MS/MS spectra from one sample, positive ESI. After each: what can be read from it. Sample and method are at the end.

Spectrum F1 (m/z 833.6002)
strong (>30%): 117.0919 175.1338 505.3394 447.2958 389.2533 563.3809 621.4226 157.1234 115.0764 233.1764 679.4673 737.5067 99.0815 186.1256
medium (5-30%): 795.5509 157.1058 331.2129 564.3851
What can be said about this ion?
Not annotated. Eluted at 604 s.

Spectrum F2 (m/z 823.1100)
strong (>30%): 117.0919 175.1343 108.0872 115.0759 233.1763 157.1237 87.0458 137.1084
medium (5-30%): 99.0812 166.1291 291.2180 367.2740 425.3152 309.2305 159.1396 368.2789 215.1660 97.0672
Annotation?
Small ions: 137.1084 C8H13N2+, 87.0458 C4H7O2+. Eluted at 604 s.

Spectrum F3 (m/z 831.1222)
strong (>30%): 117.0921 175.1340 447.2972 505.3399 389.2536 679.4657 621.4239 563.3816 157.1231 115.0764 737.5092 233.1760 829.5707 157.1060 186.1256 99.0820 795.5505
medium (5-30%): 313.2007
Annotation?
No confident match or formula. Eluted at 604 s.

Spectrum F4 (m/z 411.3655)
strong (>30%): 411.3654 [C29H47O+ precursor]
medium (5-30%): 157.1027 [C12H13+] 95.0875 [C7H11+] 133.1013 [C10H13+] 81.0713 [C6H9+] 135.1164 [C10H15+] 271.2068 [C19H27O+] 107.0854 [C8H11+] 107.0513
weak (<5%): 387.9856
Which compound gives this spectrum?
Likely formula C29H46O ([M+H]+, ion C29H47O+). Class: Steroids and steroid derivatives. (p = 0.72). Eluted at 611 s.

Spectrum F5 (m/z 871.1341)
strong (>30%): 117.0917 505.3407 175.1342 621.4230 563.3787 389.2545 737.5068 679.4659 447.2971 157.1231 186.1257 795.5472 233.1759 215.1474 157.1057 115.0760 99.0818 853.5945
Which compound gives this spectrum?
Not annotated. Eluted at 614 s.

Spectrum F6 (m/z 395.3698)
strong (>30%): 145.1026 [C11H13+] 159.1181 [C12H15+] 147.1162 [C11H15+] 395.3712 [C29H47+ precursor] 95.0863 [C7H11+] 173.1337 [C13H17+] 228.2344 200.2020
medium (5-30%): 157.1009 [C12H13+] 107.0850 [C8H11+] 256.2666 81.0713 [C6H9+] 133.1015 [C10H13+] 171.1177 [C13H15+] 149.1329 [C11H17+] 119.0861 [C9H11+] 131.0846 [C10H11+] 117.0712 [C9H9+]
Annotation?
Likely formula C29H50O2 ([M+H-2H2O]+, ion C29H47+). This scan alone may not settle the call. (p = 0.81). Eluted at 618 s.

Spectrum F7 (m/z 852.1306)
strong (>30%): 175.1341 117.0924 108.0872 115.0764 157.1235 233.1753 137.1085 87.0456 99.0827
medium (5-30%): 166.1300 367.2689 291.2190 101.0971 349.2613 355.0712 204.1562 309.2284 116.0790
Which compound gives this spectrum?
Small ions: 137.1085 C8H13N2+, 87.0456 C4H7O2+. Eluted at 619 s.

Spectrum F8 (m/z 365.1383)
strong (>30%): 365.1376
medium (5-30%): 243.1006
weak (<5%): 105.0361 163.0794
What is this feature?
Ion formula probably C20H22NaO5+. This scan alone may not settle the call. Eluted at 623 s.

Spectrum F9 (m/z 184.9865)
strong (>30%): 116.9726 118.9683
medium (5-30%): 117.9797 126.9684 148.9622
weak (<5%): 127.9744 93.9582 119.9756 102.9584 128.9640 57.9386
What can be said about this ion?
Reads as inorganic or metal-containing ion. (p = 0.80). Eluted at 637 s.

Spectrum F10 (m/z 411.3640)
strong (>30%): 411.3630 [C29H47O+ precursor]
medium (5-30%): 81.0709 [C6H9+] 149.1339 [C11H17+] 157.1062
Identity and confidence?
Ion formula C29H47O+; adduct and structure open. Class: Steroids and steroid derivatives. This scan alone may not settle the call. (p = 0.98). Eluted at 642 s.

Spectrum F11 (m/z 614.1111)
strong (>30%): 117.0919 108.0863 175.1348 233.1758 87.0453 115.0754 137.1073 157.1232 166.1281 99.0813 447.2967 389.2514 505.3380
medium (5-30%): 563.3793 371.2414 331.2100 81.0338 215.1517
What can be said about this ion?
Small ions: 87.0453 C4H7O2+. Eluted at 646 s.

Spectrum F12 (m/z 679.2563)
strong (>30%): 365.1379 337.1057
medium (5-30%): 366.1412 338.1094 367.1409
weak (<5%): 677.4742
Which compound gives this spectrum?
Candidate ion formulas, none certain: C33H43O15+, score 0.16; C28H43N2O17+, score 0.08. Eluted at 652 s.

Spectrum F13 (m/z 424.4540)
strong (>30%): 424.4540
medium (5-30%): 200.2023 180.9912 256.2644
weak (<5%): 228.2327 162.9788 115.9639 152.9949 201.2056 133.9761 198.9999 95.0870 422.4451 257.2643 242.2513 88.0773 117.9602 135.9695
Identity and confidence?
Ion formula C28H58NO+; adduct and structure open. This scan alone may not settle the call. Eluted at 653 s.

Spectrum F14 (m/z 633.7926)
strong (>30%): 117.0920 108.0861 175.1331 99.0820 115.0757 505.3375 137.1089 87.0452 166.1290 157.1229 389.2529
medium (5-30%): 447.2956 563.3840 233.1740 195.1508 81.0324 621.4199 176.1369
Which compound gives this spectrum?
Small ions: 137.1089 C8H13N2+, 87.0452 C4H7O2+. Eluted at 661 s.

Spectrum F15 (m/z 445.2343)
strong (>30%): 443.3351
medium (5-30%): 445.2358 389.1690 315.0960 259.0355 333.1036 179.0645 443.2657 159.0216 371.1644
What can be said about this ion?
Ion formula probably C20H39NaO7P+. Much of the strong signal is not assigned to this ion. Eluted at 666 s.

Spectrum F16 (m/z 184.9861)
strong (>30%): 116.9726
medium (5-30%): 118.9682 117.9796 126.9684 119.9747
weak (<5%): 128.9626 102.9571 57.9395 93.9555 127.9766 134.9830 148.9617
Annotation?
Reads as inorganic or metal-containing ion. (p = 0.80). Eluted at 671 s.

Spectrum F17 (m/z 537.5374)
strong (>30%): 282.2805 [C18H36NO+]
medium (5-30%): 299.3064 [C18H39N2O+] 283.2827 281.2960 [C18H37N2+] 381.8033 336.8046
weak (<5%): 426.7943 300.3072 489.8076 537.5381 [C34H69N2O2+ precursor] 354.8102 363.7921 284.2875
Annotation?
Tentatively N-[2-(hexadecanoylamino)ethyl]hexadecanamide, CCCCCCCCCCCCCCCC(=O)NCCNC(=O)CCCCCCCCCCCCCCC or a related isomer (C34H68N2O2, [M+H]+). (p = 0.66). Eluted at 679 s.
Ranked candidates for C34H68N2O2 [M+H]+: N-[2-(hexadecanoylamino)ethyl]hexadecanamide, CCCCCCCCCCCCCCCC(=O)NCCNC(=O)CCCCCCCCCCCCCCC: 66% | other: 34%

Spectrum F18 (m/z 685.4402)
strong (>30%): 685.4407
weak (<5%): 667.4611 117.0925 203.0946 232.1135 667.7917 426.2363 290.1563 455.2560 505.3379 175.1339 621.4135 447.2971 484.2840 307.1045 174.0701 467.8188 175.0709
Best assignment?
Ion formula C42H63NaO4P+; adduct and structure open. Another ion of the same compound would help confirm this. Eluted at 680 s.

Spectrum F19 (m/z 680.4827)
strong (>30%): 365.1368 607.3962 [C38H56O4P+ loss of C4H11N] 551.3339 [C34H48O4P+] 495.2682 [C30H40O4P+] 663.4557 [C42H64O4P+ loss of NH3] 337.1055
medium (5-30%): 608.4028 552.3365 677.1242 664.4547 [C41H63NO4P+ loss of CH4] 496.2710 366.1373 439.2034 [C26H32O4P+] 677.4512 563.3754 447.2930 379.2379 [C22H36O3P+] 445.2730
Annotation?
Ion formula probably C42H67NO4P+. This scan alone may not settle the call. (p = 0.84). Eluted at 683 s.

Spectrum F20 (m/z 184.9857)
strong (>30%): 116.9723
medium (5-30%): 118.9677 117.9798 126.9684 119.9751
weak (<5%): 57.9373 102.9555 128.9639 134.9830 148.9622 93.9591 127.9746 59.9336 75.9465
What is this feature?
Reads as inorganic or metal-containing ion. (p = 0.80). Eluted at 703 s.

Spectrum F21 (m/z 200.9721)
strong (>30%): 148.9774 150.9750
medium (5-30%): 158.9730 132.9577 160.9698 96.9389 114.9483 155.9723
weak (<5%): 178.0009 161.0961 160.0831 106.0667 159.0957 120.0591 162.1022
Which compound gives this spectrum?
Reads as inorganic or metal-containing ion. (p = 0.80). Eluted at 730 s.

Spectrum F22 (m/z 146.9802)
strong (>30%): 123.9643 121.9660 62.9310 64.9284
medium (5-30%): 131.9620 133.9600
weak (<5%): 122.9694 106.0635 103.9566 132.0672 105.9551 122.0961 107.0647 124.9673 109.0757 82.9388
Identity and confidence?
Reads as inorganic or metal-containing ion. (p = 0.80). Eluted at 731 s.

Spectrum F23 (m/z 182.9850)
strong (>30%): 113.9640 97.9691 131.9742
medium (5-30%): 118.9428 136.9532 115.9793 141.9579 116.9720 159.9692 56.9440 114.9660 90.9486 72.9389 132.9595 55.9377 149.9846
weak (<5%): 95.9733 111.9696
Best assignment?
Reads as inorganic or metal-containing ion. (p = 0.80). Eluted at 742 s.

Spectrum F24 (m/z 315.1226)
strong (>30%): 149.0594 [C9H9O2+] 105.0332 [C7H5O+]
medium (5-30%): 192.9105 150.0636 174.8997 210.9199 84.9606 266.9089
weak (<5%): 248.8997 106.0378 220.9038 230.8922 238.9161 228.9321 202.8934
Annotation?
Tentatively Diethylene glycol dibenzoate, O=C(OCCOCCOC(=O)c1ccccc1)c1ccccc1 (C18H18O5, [M+H]+). This scan alone may not settle the call. (p = 0.57). Eluted at 743 s.
Ranked candidates for C18H18O5 [M+H]+: Diethylene glycol dibenzoate, O=C(OCCOCCOC(=O)c1ccccc1)c1ccccc1: 57% | other: 43%

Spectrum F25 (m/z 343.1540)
strong (>30%): 105.0336 [C7H5O+] 163.0744 [C10H11O2+]
medium (5-30%): 164.0777
weak (<5%): 106.0378 341.2706 149.0587 245.0490 283.0252
Best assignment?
Tentatively Di(propylene glycol) dibenzoate, CC(COCC(C)OC(=O)c1ccccc1)OC(=O)c1ccccc1 (C20H22O5, [M+H]+). (p = 0.60). Eluted at 749 s.
Ranked candidates for C20H22O5 [M+H]+: Di(propylene glycol) dibenzoate, CC(COCC(C)OC(=O)c1ccccc1)OC(=O)c1ccccc1: 60% | 2-(2-benzoyloxypropoxy)propyl benzoate, CC(COC(=O)c1ccccc1)OCC(C)OC(=O)c1ccccc1: 11% | 3-(3-benzoyloxypropoxy)propyl benzoate, O=C(OCCCOCCCOC(=O)c1ccccc1)c1ccccc1: 10% | 2-(1-benzoyloxypropan-2-yloxy)propyl benzoate, CC(COC(=O)c1ccccc1)OC(C)COC(=O)c1ccccc1: 9% | other: 10%

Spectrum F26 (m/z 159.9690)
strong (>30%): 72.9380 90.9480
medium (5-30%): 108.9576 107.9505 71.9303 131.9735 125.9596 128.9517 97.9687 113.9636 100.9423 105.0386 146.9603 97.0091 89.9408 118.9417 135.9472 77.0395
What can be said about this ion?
Reads as inorganic or metal-containing ion. (p = 0.80). Eluted at 750 s.

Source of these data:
Organism or sample type: Homo sapiens
Mass spectrometer: maXis
Preparation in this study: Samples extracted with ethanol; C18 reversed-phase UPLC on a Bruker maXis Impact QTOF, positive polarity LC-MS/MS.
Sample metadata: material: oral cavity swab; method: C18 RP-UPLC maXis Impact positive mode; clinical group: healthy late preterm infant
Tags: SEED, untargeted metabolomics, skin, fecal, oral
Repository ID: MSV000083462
